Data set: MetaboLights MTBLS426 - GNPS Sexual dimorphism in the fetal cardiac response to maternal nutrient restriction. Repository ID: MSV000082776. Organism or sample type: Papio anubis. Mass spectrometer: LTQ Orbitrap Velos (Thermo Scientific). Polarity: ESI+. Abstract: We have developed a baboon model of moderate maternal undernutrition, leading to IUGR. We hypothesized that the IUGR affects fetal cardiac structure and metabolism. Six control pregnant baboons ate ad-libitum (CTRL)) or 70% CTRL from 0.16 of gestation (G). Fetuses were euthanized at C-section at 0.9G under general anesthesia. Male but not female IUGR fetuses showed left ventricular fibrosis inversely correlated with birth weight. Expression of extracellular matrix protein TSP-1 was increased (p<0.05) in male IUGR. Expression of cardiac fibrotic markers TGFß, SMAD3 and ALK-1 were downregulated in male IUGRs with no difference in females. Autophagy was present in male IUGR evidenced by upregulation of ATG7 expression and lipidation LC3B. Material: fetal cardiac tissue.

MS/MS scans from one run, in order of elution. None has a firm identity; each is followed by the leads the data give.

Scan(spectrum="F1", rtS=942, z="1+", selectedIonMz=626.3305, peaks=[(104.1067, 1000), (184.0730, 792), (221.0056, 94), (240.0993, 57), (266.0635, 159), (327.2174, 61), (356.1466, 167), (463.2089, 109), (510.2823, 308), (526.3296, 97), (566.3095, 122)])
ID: Losses from the precursor: C2H4O2 to 566.3095. Candidate ion formulas, none certain: C35H48NO9+ (score 0.71, explains 92%). The first would be C35H47NO9 as [M+H]+. Assuming C35H48NO9+: fragments: 566.3095 C33H44NO7+, 463.2089 C28H31O6+, 327.2174 C18H31O5+, 104.1067 C5H14NO+. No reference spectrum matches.

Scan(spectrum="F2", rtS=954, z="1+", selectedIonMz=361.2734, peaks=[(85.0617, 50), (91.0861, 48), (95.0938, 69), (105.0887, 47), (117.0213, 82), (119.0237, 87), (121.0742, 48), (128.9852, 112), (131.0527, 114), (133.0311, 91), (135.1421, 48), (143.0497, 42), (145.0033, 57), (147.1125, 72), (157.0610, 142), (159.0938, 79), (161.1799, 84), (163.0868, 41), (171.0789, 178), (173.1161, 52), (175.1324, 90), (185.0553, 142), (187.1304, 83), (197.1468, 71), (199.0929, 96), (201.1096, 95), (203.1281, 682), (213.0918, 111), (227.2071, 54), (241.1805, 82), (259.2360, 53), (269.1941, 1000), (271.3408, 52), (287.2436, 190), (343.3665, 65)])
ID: Ion formula probably C23H37O3+. Much of the strong signal is not assigned to this ion.

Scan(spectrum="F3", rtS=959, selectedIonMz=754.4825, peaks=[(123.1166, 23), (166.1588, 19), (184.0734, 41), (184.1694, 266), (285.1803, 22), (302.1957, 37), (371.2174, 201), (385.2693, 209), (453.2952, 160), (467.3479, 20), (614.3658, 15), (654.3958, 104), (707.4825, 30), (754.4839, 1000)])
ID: Ion formula probably C39H68N3O11+.
Peak formulas, by exact mass: 123.1166 C9H15+; 166.1588 C11H20N+; 184.0734 C9H12O4+•; 184.1694 C11H22NO+; 285.1803 C14H25N2O4+; 302.1957 C15H28NO5+; 371.2174 C18H31N2O6+; 385.2693 C20H37N2O5+; 453.2952 C24H41N2O6+; 467.3479 C26H47N2O5+; 614.3658 C30H52N3O10+; 754.4839 C39H68N3O11+ precursor

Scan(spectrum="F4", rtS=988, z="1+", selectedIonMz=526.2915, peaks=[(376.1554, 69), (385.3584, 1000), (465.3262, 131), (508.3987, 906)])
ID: Composition C27H45NO7P+; not identified further. A better scan would help confirm this. Much of the strong signal is not assigned to this ion.

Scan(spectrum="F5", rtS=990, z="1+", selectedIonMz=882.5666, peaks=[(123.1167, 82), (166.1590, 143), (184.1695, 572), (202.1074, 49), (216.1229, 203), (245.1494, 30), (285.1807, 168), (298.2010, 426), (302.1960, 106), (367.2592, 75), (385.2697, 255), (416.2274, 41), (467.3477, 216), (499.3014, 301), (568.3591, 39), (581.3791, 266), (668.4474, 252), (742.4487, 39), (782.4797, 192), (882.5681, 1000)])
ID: Low-mass fragments fit 166.1590 C11H20N+, 123.1167 C9H15+. Formula: undetermined. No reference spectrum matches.

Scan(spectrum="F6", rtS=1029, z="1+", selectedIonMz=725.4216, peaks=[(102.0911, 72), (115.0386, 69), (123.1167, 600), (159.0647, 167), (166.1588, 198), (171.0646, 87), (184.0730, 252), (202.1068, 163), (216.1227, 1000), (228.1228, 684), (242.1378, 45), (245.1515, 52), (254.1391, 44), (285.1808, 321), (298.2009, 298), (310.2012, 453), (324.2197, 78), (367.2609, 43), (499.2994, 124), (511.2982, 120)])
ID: Low-mass fragments fit 166.1588 C11H20N+, 123.1167 C9H15+, 115.0386 C5H7O3+. Formula: undetermined. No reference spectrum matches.

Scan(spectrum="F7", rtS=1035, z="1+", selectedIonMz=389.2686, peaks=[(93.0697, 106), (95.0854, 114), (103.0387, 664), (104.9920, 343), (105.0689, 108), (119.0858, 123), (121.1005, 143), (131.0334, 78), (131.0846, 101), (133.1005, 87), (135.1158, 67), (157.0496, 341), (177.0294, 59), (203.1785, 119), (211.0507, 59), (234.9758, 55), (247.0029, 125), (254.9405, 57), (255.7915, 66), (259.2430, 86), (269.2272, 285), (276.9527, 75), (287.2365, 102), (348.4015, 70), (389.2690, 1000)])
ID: Ion formula probably C24H37O4+.
Peak formulas, by exact mass: 93.0697 C7H9+; 95.0854 C7H11+; 103.0387 C4H7O3+; 105.0689 C8H9+; 119.0858 C9H11+; 121.1005 C9H13+; 131.0334 C5H7O4+; 131.0846 C10H11+; 133.1005 C10H13+; 135.1158 C10H15+; 157.0496 C7H9O4+; 203.1785 C15H23+; 259.2430 C19H31+; 269.2272 C20H29+; 287.2365 C20H31O+; 389.2690 C24H37O4+ precursor

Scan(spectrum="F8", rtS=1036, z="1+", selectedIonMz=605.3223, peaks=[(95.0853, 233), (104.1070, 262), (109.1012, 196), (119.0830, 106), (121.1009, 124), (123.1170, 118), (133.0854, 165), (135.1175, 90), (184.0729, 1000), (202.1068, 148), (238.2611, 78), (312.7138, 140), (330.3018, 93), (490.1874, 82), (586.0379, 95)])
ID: Low-mass fragments fit 135.1175 C10H15+, 123.1170 C9H15+, 121.1009 C9H13+, 109.1012 C8H13+, 104.1070 C5H14NO+, 95.0853 C7H11+. Formula: undetermined. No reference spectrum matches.

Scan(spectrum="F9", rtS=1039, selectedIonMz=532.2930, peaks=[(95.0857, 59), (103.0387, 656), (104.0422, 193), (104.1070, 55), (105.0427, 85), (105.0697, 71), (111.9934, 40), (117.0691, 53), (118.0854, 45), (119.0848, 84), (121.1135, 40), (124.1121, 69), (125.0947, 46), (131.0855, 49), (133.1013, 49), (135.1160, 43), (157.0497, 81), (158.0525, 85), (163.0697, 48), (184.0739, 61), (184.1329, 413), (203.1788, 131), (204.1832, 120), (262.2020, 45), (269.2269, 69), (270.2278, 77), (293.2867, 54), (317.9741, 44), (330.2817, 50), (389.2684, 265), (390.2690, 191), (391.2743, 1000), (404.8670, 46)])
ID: Losses from the precursor: C2H8NO4P to 391.2743. Low-mass fragments fit 124.1121 C8H14N+, 119.0848 C9H11+, 117.0691 C9H9+, 105.0697 C8H9+, 104.1070 C5H14NO+, 103.0387 C4H7O3+, 95.0857 C7H11+. Formula: undetermined. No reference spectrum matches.

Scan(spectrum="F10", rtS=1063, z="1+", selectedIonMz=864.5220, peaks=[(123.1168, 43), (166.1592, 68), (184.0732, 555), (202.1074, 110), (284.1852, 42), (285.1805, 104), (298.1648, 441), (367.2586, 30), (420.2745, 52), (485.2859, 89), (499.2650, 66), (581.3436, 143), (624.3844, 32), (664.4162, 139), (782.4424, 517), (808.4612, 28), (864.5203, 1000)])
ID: Low-mass fragments fit 166.1592 C11H20N+, 123.1168 C9H15+. Formula: undetermined. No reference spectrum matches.

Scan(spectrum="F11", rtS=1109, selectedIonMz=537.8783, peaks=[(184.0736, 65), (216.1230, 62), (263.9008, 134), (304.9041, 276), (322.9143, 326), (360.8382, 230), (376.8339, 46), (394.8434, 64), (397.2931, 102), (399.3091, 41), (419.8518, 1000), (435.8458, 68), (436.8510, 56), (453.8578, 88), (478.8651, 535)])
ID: Likely inorganic or metal-containing ion.

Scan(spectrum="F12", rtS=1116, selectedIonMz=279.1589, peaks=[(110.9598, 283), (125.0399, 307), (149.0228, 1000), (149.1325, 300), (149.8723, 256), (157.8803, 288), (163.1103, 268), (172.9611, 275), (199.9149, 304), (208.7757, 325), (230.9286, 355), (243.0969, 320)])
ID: Likely formula C16H22O4 ([M+H]+, ion C16H23O4+).

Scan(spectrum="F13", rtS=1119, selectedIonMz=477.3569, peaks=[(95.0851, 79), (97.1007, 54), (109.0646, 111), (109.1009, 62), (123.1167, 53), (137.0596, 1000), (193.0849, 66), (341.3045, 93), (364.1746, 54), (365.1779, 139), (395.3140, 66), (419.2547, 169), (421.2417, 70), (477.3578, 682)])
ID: Candidate ion formulas, none certain: C29H49O5+ (score 0.65, explains 62%). Assuming C29H49O5+: assigned ions: 395.3140 C24H43O4+, 341.3045 C21H41O3+, 193.0849 C11H13O3+, 137.0596 C8H9O2+, 123.1167 C9H15+, 109.1009 C8H13+, 109.0646 C7H9O+, 97.1007 C7H13+, 95.0851 C7H11+. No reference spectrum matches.

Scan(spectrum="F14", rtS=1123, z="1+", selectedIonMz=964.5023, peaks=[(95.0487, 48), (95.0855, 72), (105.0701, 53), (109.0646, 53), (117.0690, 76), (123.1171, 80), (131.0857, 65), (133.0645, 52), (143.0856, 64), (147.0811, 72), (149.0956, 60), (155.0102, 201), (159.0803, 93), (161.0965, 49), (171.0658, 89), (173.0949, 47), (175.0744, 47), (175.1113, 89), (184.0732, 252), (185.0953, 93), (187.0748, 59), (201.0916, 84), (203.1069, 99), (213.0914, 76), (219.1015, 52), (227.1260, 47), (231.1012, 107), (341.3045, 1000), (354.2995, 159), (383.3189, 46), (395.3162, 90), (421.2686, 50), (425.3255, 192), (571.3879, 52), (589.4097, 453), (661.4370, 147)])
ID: Low-mass fragments fit 143.0856 C11H11+, 131.0857 C10H11+, 123.1171 C9H15+, 117.0690 C9H9+, 105.0701 C8H9+, 95.0855 C7H11+. Formula: undetermined. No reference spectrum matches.

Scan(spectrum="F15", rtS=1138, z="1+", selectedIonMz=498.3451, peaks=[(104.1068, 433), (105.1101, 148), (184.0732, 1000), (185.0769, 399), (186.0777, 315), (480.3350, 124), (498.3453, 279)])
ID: Ion formula probably C24H51NO7P+. The selected precursor is its M+2 isotope peak.

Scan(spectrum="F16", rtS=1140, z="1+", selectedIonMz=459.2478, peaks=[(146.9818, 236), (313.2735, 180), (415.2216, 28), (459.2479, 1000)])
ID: [M+Na]+ of C21H41O7P; a weak lead is C=COP(=O)(O)OCC(O)COC(=O)CCCCCCCCCCCCCCC or something close to it. Likely class: Glycerophospholipids.
Peak formulas, by exact mass: 146.9818 C2H5NaO4P+; 313.2735 C19H37O3+; 459.2479 C21H41NaO7P+ precursor
Structure candidates for C21H41O7P [M+Na]+, most likely first: 25% C=COP(=O)(O)OCC(O)COC(=O)CCCCCCCCCCCCCCC; 10% CCCCCCCCCCCCCCCC(=O)OCC(O)COP1(=O)OCCO1 (in silico); 65% none of these
